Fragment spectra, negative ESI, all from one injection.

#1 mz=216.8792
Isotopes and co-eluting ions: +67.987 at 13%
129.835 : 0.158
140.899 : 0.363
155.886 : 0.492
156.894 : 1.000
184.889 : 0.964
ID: Reads as inorganic or metal-containing ion. Elutes at 10.3 min. Energy setting: 21.5.

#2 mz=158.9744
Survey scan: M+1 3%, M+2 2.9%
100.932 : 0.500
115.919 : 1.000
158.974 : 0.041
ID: Reads as inorganic or metal-containing ion. Elutes at 10.3 min. Energy setting: 21.5.

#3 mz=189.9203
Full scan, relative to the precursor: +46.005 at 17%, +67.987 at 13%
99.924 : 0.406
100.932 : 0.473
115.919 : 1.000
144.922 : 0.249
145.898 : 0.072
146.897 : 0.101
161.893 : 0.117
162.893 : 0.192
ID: Reads as inorganic or metal-containing ion. Elutes at 10.4 min. Energy setting: 21.5.

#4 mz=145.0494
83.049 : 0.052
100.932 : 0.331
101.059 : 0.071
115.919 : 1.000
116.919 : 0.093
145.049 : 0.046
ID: Reads as inorganic or metal-containing ion. The spectrum may be mixed. Elutes at 10.4 min. Energy setting: 21.5.

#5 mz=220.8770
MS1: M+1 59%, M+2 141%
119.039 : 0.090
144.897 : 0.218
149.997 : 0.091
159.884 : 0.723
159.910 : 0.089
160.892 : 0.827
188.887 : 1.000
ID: Reads as inorganic or metal-containing ion. Elutes at 10.4 min. Energy setting: 21.5.

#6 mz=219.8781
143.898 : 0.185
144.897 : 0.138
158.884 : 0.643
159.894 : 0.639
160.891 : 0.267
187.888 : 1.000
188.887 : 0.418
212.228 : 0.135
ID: Reads as inorganic or metal-containing ion. Elutes at 10.4 min. Energy setting: 21.5.

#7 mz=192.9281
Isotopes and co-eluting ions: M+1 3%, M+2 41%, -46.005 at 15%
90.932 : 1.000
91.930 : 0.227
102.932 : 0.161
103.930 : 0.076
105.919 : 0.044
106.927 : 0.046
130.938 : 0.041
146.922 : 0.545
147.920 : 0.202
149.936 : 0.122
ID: Reads as inorganic or metal-containing ion. Elutes at 10.4 min. Energy setting: 21.5.

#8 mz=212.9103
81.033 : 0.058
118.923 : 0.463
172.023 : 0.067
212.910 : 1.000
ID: Reads as inorganic or metal-containing ion. A better scan would help confirm this. Elutes at 10.4 min. Energy setting: 21.5.

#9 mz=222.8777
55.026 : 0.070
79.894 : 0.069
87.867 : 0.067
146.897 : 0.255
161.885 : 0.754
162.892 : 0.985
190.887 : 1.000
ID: Reads as inorganic or metal-containing ion. Elutes at 10.4 min. Energy setting: 21.5.

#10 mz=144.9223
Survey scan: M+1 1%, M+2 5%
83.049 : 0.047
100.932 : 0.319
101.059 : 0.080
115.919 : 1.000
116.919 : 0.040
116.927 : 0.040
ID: Reads as inorganic or metal-containing ion. Elutes at 10.4 min. Energy setting: 21.5.

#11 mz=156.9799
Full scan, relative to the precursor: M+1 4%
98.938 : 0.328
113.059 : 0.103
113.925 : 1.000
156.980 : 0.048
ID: Reads as inorganic or metal-containing ion. Elutes at 10.4 min. Energy setting: 21.5.

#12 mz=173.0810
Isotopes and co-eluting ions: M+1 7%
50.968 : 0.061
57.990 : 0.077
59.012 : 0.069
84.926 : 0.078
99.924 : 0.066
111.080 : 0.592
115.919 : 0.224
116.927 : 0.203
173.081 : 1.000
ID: Reads as inorganic or metal-containing ion. A better scan would help confirm this. Elutes at 10.4 min. Energy setting: 21.5.

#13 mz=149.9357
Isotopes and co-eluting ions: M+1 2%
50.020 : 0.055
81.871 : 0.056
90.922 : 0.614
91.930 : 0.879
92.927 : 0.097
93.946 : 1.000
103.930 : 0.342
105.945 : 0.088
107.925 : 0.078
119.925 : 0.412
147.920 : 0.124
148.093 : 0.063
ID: Reads as inorganic or metal-containing ion. Elutes at 10.5 min. Energy setting: 21.5.

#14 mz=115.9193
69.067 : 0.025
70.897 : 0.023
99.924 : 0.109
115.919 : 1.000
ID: Reads as inorganic or metal-containing ion. A better scan would help confirm this. Elutes at 10.5 min. Energy setting: 21.5.

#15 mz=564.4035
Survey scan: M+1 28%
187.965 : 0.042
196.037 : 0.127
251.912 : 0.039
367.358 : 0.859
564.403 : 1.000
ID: Probably LPE 24:0, C29H60NO7P, as [M-H]-. Elutes at 10.5 min. Energy setting: 21.5.
Assigned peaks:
- m/z 196.037 C5H11NO5P-
- m/z 367.358 C24H47O2- (C5H12NO5P lost)
- m/z 564.403 C29H59NO7P- (precursor)

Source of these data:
Species: Solanum lycopersicum
MS platform: Thermo Q Exactive Plus Orbitrap
Preparation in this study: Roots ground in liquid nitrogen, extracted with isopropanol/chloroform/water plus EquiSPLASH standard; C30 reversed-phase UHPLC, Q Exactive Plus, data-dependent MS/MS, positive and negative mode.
Material: roots
Extract: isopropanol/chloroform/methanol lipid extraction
Treatment: hypoxia (48 h waterlogging)
Method: C30 reversed phase, negative mode
Strain: Moneymaker
Title: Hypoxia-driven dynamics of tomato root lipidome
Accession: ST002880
